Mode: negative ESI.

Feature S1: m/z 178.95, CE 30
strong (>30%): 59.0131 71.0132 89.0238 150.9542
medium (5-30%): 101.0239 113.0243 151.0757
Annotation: Unassigned. The spectrum may be mixed. Elutes at 11.4 min.

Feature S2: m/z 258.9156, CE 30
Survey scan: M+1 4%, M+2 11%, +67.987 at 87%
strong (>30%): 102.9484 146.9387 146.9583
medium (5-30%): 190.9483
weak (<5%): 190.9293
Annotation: Likely inorganic or metal-containing ion. Confidence 0.80. Elutes at 11.4 min.

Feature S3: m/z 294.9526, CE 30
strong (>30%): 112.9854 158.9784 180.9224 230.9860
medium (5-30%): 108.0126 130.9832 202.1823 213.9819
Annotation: Likely inorganic or metal-containing ion. Confidence 0.80. The spectrum may be mixed. Elutes at 11.4 min.

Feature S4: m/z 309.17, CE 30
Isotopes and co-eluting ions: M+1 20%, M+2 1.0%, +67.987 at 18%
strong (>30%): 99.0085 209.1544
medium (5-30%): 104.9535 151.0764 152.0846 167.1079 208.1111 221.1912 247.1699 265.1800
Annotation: Small ions: 167.1079 C10H15O2-, 151.0764 C9H11O2-, 99.0085 C4H3O3-. Elutes at 12.1 min.

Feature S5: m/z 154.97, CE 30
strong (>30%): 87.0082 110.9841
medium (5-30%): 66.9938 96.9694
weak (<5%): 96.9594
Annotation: Likely inorganic or metal-containing ion. Confidence 0.80. Elutes at 11.5 min.

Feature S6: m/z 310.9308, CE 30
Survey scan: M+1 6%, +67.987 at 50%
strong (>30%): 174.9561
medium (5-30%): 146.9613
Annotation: Likely inorganic or metal-containing ion. This scan alone may not settle the call. Confidence 0.78. Elutes at 11.8 min.

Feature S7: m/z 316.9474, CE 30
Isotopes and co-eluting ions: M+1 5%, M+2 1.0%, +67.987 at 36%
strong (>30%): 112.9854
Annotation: Likely salt cluster ion: C5H5O10Na4-. Confidence 0.91. Elutes at 11.7 min.

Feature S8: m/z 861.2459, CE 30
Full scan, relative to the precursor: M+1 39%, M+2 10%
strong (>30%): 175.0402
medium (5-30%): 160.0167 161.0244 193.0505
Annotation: Unassigned. Elutes at 11.8 min.

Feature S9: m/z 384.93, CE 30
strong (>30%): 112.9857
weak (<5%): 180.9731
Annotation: Likely inorganic or metal-containing ion. Confidence 0.80. Elutes at 12.1 min.

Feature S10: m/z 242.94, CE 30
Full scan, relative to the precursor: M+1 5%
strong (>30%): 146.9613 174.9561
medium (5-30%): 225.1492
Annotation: Likely inorganic or metal-containing ion. Confidence 0.80. Elutes at 11.7 min.

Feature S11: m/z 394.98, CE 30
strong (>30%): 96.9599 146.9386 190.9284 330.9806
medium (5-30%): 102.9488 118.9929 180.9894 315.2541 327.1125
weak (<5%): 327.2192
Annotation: Likely inorganic or metal-containing ion. Confidence 0.80. Elutes at 11.6 min.

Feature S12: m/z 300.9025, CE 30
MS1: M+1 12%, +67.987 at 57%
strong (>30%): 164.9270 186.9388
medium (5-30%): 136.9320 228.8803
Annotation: Likely inorganic or metal-containing ion. Confidence 0.80. Elutes at 11.6 min.

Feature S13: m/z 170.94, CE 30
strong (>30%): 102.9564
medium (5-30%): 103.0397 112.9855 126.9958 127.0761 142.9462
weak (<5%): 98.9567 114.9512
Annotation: Likely inorganic or metal-containing ion. Confidence 0.80. Elutes at 11.6 min.

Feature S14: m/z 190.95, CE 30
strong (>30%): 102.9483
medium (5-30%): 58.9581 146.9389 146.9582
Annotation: Likely inorganic or metal-containing ion. Confidence 0.80. The spectrum may be mixed. Elutes at 11.4 min.

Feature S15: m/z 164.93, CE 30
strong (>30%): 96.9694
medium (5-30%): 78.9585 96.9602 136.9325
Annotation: Likely inorganic or metal-containing ion. Confidence 0.80. Elutes at 11.4 min.

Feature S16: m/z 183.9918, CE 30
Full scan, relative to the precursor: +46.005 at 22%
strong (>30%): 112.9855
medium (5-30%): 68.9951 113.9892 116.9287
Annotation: Likely formula C3H2F6O2 ([M-H]-, ion C3HF6O2-). What was isolated is the M+1 isotope of that ion. Confidence 0.74. Elutes at 11.4 min.

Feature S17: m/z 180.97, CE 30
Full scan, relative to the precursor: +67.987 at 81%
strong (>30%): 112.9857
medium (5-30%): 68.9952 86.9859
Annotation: Likely inorganic or metal-containing ion. Confidence 0.80. Elutes at 12.1 min.

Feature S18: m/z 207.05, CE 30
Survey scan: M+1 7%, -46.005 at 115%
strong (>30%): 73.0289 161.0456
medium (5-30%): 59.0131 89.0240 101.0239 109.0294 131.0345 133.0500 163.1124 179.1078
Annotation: Small ions: 161.0456 C6H9O5-, 131.0345 C5H7O4-, 109.0294 C6H5O2-, 101.0239 C4H5O3-, 89.0240 C3H5O3-. Commonly read as 161.0456 (hexose fragment), though other structures fit. Elutes at 11.7 min.

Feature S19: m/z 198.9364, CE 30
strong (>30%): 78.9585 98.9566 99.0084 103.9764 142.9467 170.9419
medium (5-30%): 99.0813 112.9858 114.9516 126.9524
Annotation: No annotation. The spectrum may be mixed. Elutes at 11.5 min.

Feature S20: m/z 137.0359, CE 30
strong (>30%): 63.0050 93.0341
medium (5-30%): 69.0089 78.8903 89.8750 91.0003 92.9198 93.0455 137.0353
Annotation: Small ions: 93.0455 C5H5N2-, 93.0341 C6H5O-, 69.0089 C2HN2O-. Commonly read as 93.0341 (phenolate), though other structures fit. The spectrum may be mixed. Elutes at 12.0 min.

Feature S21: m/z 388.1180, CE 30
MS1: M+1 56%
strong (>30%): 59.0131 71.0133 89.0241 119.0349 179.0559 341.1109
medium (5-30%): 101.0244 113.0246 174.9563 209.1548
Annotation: Small ions: 119.0349 C4H7O4-, 113.0246 C5H5O3-, 101.0244 C4H5O3-, 89.0241 C3H5O3-, 71.0133 C3H3O2-. Commonly read as 113.0246 (hexuronic acid or hexose fragment), 89.0241 (lactate), though other structures fit. Elutes at 11.8 min.

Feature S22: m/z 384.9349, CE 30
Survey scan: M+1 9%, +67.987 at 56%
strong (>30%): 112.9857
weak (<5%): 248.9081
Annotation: Likely salt cluster ion: C6O6F9Na2-. Confidence 0.94. Elutes at 11.5 min.

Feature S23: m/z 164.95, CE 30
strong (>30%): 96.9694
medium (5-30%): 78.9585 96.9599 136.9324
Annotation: Likely inorganic or metal-containing ion. Confidence 0.80. The spectrum may be mixed. Elutes at 11.4 min.

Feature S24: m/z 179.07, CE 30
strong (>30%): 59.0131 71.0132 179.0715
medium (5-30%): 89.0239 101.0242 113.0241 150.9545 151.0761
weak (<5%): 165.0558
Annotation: Small ions: 113.0241 C5H5O3-, 101.0242 C4H5O3-, 89.0239 C3H5O3-. Commonly read as 89.0239 (lactate), though other structures fit. The spectrum may be mixed. Elutes at 11.6 min.

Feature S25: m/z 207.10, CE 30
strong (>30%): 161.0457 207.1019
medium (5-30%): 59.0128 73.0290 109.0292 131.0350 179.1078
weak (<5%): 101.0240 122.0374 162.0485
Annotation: Small ions: 161.0457 C6H9O5-, 131.0350 C5H7O4-, 101.0240 C4H5O3-, 73.0290 C3H5O2-. Commonly read as 161.0457 (hexose fragment), though other structures fit. The spectrum may be mixed. Elutes at 11.8 min.

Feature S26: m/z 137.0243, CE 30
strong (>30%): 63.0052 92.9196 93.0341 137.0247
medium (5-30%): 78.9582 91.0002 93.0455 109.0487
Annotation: Small ions: 93.0341 C6H5O-. Commonly read as 93.0341 (phenolate), though other structures fit. The spectrum may be mixed. Elutes at 11.9 min.

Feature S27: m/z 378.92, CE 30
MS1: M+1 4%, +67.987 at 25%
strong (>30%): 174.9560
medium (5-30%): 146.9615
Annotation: Likely inorganic or metal-containing ion. Confidence 0.80. Elutes at 11.9 min.

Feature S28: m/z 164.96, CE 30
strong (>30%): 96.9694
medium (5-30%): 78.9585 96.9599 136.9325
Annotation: Likely inorganic or metal-containing ion. Confidence 0.80. Elutes at 11.4 min.

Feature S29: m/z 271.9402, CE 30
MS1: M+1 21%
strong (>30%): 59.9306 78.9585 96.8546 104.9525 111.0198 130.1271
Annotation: Likely inorganic or metal-containing ion. Confidence 0.65. Elutes at 11.7 min.

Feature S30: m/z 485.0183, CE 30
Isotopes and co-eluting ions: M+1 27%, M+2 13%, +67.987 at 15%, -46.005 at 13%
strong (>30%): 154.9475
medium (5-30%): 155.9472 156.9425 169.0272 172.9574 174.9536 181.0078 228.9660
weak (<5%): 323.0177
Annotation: Likely inorganic or metal-containing ion. Confidence 0.80. Elutes at 11.8 min.

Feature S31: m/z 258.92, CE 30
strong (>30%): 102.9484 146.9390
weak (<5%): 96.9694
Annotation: Likely inorganic or metal-containing ion. Confidence 0.80. Elutes at 11.8 min.

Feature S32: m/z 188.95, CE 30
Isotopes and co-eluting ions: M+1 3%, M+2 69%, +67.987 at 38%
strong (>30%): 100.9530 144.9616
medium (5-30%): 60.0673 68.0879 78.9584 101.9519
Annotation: Likely inorganic or metal-containing ion. Confidence 0.65. Elutes at 11.4 min.

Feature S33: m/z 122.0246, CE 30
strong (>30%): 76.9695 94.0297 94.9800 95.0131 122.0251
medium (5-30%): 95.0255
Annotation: Small ions: 94.0297 C5H4NO-. Elutes at 12.1 min.

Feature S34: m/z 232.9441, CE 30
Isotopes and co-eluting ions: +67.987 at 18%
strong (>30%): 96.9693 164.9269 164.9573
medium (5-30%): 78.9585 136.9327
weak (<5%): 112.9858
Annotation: Likely inorganic or metal-containing ion. Confidence 0.80. Elutes at 12.0 min.

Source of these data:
Organism: Zea mays
Mass spectrometer: Thermo Q Exactive Orbitrap
Study design: Maize plants were grown under different temperature regimes (normal, hot day, hot day and hot night). Developing kernels were sampled at several days after pollination.
Preparation in this study: Reversed phase LC on ACE Excel 2 C18-PFP column (100 x 2.1 mm, 2 um), Thermo Q Exactive Orbitrap, positive and negative mode.
Material: Maize kernel
Time: 16 days after pollination
Method: negative mode
Treatment: control temperature (normal day / normal night)
Title: 2014 Biotron Experiment Metabolites
